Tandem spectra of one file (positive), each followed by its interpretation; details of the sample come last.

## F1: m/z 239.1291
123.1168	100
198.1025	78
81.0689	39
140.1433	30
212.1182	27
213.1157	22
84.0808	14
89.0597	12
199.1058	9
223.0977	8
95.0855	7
Precursor loses HCN to 212.1182. Small ions: 123.1168 C9H15+, 95.0855 C7H11+, 89.0597 C4H9O2+, 84.0808 C5H10N+.

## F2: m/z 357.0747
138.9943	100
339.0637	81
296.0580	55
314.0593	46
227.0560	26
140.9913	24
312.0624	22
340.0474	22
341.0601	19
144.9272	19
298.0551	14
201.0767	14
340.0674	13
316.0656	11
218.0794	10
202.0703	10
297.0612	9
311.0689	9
C17H14ClN4O3+; most likely C17H13ClN4O3 as [M+H]+. No structure assigned. Confidence 0.84.
Fragment ions: 138.9943 = C7H4ClO+ | 201.0767 = C10H9N4O+ | 218.0794 = C10H10N4O2+• | 227.0560 = C11H7N4O2+ | 296.0580 = C16H11ClN3O+ (CH3NO2 lost) | 311.0689 = C16H12ClN4O+ (CH2O2 lost) | 339.0637 = C17H12ClN4O2+ (H2O lost) | 340.0474 = C17H11ClN3O3+ (NH3 lost)

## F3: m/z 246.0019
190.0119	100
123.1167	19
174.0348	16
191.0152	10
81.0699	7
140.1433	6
Unknown.

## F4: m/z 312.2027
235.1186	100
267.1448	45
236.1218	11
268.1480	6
Best ion formula, uncertain: C14H26N5O3+. Confidence 0.62.
Fragment ions: 235.1186 = C11H15N4O2+ (C3H11NO lost) | 267.1448 = C12H19N4O3+ (C2H7N lost)

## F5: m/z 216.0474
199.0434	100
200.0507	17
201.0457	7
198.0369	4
Best ion formula, uncertain: C12H10NOS+. The call may need more than this one scan.

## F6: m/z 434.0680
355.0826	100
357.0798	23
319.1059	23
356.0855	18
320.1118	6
[M+H]+ of C18H16ClN5O4S, probably CS(=O)(=O)Nc1cccc(Nc2nccc(Nc3c(Cl)ccc4c3OCO4)n2)c1. Class: Benzene and substituted derivatives. Confidence 0.70.
Possible structures for C18H16ClN5O4S [M+H]+ (probability): 0.70 CS(=O)(=O)Nc1cccc(Nc2nccc(Nc3c(Cl)ccc4c3OCO4)n2)c1 | 0.30 other
Fragment ions: 319.1059 = C17H13N5O2+• | 355.0826 = C17H14ClN5O2+•

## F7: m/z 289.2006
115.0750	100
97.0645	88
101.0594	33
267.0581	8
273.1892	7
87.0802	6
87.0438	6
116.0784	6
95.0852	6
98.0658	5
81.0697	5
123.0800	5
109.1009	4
Best ion formula, uncertain: C15H29O5+. The call may need more than this one scan. Confidence 0.74.
Fragment ions: 81.0697 = C6H9+ | 87.0438 = C4H7O2+ | 87.0802 = C5H11O+ | 95.0852 = C7H11+ | 97.0645 = C6H9O+ | 101.0594 = C5H9O2+ | 109.1009 = C8H13+ | 115.0750 = C6H11O2+ | 123.0800 = C8H11O+

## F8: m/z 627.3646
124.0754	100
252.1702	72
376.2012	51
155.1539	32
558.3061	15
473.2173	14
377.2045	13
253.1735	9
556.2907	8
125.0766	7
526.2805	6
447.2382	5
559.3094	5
Ranked ion formulas (unconfirmed): C36H47N6O4+, score 0.24. Small ions: 155.1539 C9H19N2+, 124.0754 C7H10NO+.
